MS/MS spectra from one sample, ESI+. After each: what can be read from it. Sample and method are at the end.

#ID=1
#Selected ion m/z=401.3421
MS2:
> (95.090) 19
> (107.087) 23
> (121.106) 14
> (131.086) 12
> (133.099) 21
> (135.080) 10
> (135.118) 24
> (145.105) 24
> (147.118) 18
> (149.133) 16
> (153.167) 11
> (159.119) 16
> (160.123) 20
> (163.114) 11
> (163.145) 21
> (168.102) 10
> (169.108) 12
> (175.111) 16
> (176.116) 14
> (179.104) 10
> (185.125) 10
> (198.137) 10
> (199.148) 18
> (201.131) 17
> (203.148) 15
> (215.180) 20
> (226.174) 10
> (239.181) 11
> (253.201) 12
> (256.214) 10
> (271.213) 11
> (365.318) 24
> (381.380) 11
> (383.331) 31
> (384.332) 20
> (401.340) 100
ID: The ion is C27H45O2+. tR 8.2 min.

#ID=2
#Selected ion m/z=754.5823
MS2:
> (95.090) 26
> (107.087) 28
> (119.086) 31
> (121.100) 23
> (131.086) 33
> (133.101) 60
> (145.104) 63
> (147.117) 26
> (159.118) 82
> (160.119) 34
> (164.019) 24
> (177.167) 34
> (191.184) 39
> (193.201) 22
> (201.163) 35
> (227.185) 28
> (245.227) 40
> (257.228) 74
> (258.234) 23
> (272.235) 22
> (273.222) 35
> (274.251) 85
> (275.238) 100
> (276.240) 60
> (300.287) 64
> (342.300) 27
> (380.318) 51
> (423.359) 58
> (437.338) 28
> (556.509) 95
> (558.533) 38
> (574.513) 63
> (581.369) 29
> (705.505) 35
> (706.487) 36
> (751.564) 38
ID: Tentative composition C43H80NO9+. tR 8.6 min.
Assigned peaks: m/z 556.509 C37H66NO2+; m/z 380.318 C23H42NO3+; m/z 342.300 C20H40NO3+; m/z 300.287 C18H38NO2+; m/z 275.238 C19H31O+; m/z 274.251 C19H32N+; m/z 273.222 C19H29O+; m/z 257.228 C19H29+; m/z 245.227 C18H29+; m/z 201.163 C15H21+; m/z 164.019 C4H6NO6+; m/z 147.117 C11H15+; m/z 133.101 C10H13+; m/z 131.086 C10H11+; m/z 121.100 C9H13+; m/z 119.086 C9H11+

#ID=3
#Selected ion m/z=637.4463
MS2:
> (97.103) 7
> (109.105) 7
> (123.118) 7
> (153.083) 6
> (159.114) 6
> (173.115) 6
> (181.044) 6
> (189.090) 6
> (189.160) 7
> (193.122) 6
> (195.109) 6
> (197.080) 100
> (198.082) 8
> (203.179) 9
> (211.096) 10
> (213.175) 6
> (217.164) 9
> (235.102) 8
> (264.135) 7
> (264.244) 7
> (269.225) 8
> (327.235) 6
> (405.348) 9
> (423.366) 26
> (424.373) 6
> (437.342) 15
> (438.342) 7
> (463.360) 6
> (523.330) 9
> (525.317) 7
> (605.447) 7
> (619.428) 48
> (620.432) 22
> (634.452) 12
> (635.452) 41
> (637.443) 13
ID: Tentative composition C40H61O6+. tR 8.9 min.

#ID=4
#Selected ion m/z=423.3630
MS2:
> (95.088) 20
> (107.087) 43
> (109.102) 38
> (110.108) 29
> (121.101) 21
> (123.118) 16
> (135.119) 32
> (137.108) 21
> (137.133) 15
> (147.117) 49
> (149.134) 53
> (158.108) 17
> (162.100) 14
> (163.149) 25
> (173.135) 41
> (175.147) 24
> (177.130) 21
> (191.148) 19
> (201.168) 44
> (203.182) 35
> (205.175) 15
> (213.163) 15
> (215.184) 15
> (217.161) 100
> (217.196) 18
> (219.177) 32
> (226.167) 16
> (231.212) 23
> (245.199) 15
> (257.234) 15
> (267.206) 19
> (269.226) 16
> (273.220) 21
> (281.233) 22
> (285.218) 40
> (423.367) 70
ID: By mass alone: 147.117 C11H15+, 137.133 C10H17+, 137.108 C8H13N2+, 123.118 C9H15+, 121.101 C9H13+, 109.102 C8H13+. tR 9.2 min.

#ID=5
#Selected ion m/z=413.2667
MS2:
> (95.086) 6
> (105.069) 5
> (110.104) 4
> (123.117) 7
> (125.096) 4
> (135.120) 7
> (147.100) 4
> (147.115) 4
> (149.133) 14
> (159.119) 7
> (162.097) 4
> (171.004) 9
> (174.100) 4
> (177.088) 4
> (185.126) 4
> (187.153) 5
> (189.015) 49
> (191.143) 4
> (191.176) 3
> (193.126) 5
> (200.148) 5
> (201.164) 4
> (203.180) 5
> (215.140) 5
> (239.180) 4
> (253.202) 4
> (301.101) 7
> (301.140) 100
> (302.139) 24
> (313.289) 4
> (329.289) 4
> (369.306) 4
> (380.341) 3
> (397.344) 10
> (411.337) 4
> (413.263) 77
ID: Tentatively Dioctyl Phthalate, CCCCCCCCOC(=O)c1ccccc1C(=O)OCCCCCCCC or a related isomer (C24H38O4, [M+Na]+). Likely class: Benzene and substituted derivatives. tR 8.5 min.
Ranked candidates for C24H38O4 [M+Na]+: Dioctyl Phthalate, CCCCCCCCOC(=O)c1ccccc1C(=O)OCCCCCCCC (0.56); Diisooctyl phthalate, CC(C)CCCCCOC(=O)c1ccccc1C(=O)OCCCCCC(C)C (0.13); not listed (0.31)
Assigned peaks: m/z 413.263 C24H38NaO4+ precursor; m/z 301.140 C16H22NaO4+; m/z 215.140 C13H20NaO+; m/z 203.180 C15H23+; m/z 191.143 C13H19O+; m/z 189.015 C8H6NaO4+; m/z 177.088 C9H14NaO2+; m/z 149.133 C11H17+; m/z 123.117 C9H15+; m/z 105.069 C8H9+; m/z 95.086 C7H11+

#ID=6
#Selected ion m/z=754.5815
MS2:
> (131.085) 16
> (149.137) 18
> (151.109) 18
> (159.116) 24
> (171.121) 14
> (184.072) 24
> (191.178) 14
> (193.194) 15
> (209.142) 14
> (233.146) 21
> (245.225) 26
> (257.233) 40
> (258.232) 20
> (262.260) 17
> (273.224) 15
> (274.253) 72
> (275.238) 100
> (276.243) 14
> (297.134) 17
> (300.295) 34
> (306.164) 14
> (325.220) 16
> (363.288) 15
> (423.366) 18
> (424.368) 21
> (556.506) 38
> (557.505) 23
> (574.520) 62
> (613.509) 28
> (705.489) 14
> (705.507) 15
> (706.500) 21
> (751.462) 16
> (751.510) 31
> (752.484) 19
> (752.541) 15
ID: Tentative composition C43H80NO9+. tR 8.5 min.
Assigned peaks: m/z 574.520 C37H68NO3+; m/z 557.505 C41H65+; m/z 556.506 C37H66NO2+; m/z 363.288 C23H39O3+; m/z 325.220 C15H33O7+; m/z 297.134 C15H21O6+; m/z 275.238 C19H31O+; m/z 274.253 C19H32N+; m/z 245.225 C18H29+; m/z 193.194 C14H25+; m/z 191.178 C14H23+; m/z 159.116 C12H15+; m/z 131.085 C10H11+

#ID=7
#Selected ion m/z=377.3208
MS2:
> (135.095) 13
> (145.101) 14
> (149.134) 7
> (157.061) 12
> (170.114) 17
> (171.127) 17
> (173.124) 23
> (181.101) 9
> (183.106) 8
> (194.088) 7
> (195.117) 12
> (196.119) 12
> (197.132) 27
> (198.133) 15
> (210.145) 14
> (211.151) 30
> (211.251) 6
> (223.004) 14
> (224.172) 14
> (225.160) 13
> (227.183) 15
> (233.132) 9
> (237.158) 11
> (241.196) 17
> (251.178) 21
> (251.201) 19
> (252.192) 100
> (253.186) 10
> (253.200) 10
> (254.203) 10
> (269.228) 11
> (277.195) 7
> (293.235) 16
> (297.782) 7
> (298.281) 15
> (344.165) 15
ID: Tentative composition C28H41+. Some main peaks are unassigned, so the spectrum may be mixed. tR 9.0 min.

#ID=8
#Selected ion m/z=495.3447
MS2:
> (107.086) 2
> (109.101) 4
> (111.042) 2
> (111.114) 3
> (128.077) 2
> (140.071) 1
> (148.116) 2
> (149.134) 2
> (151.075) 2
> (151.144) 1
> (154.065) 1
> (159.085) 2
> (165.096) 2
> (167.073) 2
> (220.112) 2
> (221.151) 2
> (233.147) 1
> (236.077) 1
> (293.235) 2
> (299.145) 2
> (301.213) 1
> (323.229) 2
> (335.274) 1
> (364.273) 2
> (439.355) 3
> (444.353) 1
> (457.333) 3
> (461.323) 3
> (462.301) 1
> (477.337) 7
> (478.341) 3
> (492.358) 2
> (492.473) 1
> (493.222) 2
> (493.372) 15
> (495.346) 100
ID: By mass alone: 109.101 C8H13+, 107.086 C8H11+. tR 8.4 min.

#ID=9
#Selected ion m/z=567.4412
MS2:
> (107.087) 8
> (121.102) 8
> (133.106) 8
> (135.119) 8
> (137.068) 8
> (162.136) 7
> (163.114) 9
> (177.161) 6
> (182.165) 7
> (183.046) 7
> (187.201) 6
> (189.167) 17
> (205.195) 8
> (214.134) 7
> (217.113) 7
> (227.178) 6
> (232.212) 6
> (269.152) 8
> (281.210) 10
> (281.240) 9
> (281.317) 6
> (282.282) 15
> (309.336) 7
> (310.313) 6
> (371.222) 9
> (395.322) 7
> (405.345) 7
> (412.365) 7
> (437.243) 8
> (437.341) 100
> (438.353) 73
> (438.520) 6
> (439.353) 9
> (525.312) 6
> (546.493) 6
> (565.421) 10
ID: Tentative composition C37H59O4+. tR 9.2 min.

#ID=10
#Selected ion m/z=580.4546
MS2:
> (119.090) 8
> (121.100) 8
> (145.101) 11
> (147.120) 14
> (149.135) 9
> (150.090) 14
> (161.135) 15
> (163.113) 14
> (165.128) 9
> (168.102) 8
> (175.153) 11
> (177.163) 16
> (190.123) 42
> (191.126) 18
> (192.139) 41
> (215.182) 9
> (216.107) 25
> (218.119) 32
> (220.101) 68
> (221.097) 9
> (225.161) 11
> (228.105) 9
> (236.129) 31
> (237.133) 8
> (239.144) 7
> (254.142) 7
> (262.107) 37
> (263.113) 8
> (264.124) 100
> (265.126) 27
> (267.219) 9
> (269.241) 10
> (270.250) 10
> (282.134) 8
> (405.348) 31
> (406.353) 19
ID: Tentative composition C34H62NO6+. This ion alone may not settle the call. tR 8.9 min.
Assigned peaks: m/z 406.353 C22H48NO5+; m/z 282.134 C14H20NO5+; m/z 264.124 C14H18NO4+; m/z 262.107 C14H16NO4+; m/z 239.144 C17H19O+; m/z 236.129 C13H18NO3+; m/z 221.097 C16H13O+; m/z 192.139 C12H18NO+; m/z 190.123 C12H16NO+; m/z 177.163 C13H21+; m/z 168.102 C9H14NO2+; m/z 165.128 C11H17O+; m/z 150.090 C9H12NO+; m/z 145.101 C11H13+; m/z 121.100 C9H13+

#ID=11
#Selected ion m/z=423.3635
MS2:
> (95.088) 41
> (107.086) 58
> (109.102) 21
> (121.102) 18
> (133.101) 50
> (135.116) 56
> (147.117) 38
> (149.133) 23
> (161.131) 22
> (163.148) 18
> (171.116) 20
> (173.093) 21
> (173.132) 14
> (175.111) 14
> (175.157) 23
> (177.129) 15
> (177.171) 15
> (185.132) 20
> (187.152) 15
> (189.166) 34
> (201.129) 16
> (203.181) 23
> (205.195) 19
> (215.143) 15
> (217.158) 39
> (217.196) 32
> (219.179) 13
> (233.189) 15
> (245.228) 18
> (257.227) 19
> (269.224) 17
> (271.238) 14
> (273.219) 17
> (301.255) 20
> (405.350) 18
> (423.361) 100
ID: Tentative composition C30H47O+. tR 8.3 min.
Assigned peaks: m/z 423.361 C30H47O+ precursor; m/z 405.350 C30H45+ loss of H2O; m/z 273.219 C19H29O+; m/z 269.224 C20H29+; m/z 257.227 C19H29+; m/z 245.228 C18H29+; m/z 233.189 C16H25O+; m/z 217.196 C16H25+; m/z 217.158 C15H21O+; m/z 215.143 C15H19O+; m/z 205.195 C15H25+; m/z 185.132 C14H17+; m/z 175.111 C12H15O+; m/z 173.132 C13H17+; m/z 171.116 C13H15+; m/z 163.148 C12H19+; m/z 149.133 C11H17+; m/z 147.117 C11H15+; m/z 135.116 C10H15+; m/z 133.101 C10H13+; m/z 121.102 C9H13+; m/z 109.102 C8H13+; m/z 107.086 C8H11+

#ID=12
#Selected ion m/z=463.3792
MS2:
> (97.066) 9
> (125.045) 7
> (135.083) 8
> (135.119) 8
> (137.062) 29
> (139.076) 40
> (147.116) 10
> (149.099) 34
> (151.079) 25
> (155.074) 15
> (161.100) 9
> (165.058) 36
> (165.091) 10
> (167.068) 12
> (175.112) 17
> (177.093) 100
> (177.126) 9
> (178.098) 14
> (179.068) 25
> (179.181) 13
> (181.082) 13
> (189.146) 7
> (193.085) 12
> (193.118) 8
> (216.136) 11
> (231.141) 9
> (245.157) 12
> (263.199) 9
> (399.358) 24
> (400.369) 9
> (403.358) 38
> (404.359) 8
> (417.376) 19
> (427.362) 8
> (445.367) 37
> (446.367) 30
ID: Tentative composition C29H51O4+. Some main peaks are unassigned, so the spectrum may be mixed. tR 9.0 min.

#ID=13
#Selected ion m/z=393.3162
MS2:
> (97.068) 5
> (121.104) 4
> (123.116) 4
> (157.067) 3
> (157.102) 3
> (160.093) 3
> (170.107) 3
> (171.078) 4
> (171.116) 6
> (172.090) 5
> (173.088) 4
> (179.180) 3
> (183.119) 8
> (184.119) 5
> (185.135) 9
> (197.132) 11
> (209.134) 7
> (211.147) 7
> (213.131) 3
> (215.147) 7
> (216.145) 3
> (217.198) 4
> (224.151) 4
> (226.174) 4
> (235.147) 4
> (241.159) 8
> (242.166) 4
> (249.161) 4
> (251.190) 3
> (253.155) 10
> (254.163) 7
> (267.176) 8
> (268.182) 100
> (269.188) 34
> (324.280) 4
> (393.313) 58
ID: Tentative composition C28H41O+. A better scan would help confirm this. tR 9.0 min.
Ranked candidates for C28H44O3 [M+H-2H2O]+: Ergosterol peroxide, CC(C)C(C)C=CC(C)C1CCC2C1(C)CCC1C23C=CC2(CC(O)CCC12C)OO3 (0.24); ergosta-7,9(11),22-trien-3beta,5beta,6beta-triol, CC(C)C(C)C=CC(C)C1CCC2C3=CC(O)C4(O)CC(O)CCC4(C)C3=CCC21C (0.05); not listed (0.71)
Assigned peaks: m/z 393.313 C28H41O+ precursor; m/z 267.176 C19H23O+; m/z 241.159 C17H21O+; m/z 235.147 C18H19+; m/z 211.147 C16H19+; m/z 197.132 C15H17+; m/z 171.116 C13H15+; m/z 123.116 C9H15+

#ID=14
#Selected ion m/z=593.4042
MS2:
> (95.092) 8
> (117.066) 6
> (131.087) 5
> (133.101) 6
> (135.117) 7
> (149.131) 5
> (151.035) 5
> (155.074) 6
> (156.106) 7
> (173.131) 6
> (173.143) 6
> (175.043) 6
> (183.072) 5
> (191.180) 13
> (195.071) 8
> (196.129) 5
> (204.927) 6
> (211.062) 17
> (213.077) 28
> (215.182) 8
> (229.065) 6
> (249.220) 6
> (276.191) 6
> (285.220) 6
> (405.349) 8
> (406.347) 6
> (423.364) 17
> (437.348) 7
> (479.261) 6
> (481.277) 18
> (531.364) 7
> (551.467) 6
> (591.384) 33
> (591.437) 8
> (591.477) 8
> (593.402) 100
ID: Tentative composition C32H58NaO8+. A better scan would help confirm this. tR 8.7 min.

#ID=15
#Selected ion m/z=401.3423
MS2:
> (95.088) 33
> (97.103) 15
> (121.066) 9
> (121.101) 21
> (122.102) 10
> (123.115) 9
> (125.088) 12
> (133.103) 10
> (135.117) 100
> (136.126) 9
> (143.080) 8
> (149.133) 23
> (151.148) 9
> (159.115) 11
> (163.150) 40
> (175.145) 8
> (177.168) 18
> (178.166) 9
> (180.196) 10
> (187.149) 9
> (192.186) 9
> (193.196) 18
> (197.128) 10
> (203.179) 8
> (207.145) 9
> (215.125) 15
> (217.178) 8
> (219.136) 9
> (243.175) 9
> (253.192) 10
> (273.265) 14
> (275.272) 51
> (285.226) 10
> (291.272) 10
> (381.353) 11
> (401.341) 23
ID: Tentative composition C27H45O2+. tR 8.6 min.
Assigned peaks: m/z 401.341 C27H45O2+ precursor; m/z 275.272 C20H35+; m/z 243.175 C17H23O+; m/z 203.179 C15H23+; m/z 193.196 C14H25+; m/z 187.149 C14H19+; m/z 159.115 C12H15+; m/z 151.148 C11H19+; m/z 149.133 C11H17+; m/z 135.117 C10H15+; m/z 121.101 C9H13+

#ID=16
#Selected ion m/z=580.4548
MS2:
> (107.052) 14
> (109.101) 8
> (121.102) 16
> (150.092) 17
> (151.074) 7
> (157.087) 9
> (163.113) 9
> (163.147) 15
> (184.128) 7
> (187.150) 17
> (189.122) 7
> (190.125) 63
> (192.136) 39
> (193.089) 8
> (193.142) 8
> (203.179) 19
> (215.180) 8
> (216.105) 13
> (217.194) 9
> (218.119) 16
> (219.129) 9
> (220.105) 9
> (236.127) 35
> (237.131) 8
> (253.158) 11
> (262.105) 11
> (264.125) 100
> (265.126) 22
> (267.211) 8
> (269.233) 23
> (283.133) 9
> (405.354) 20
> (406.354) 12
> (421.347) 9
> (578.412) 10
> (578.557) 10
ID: Tentative composition C34H62NO6+. This ion alone may not settle the call. tR 8.9 min.

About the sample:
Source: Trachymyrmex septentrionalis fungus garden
Instrument: maXis
Method: C18 UHPLC, maXis Q-TOF ESI
Material: fungus garden
Extract: DCM:MeOH 2:1
Project: 20180213 NSF FGA metadata MassIVE
MassIVE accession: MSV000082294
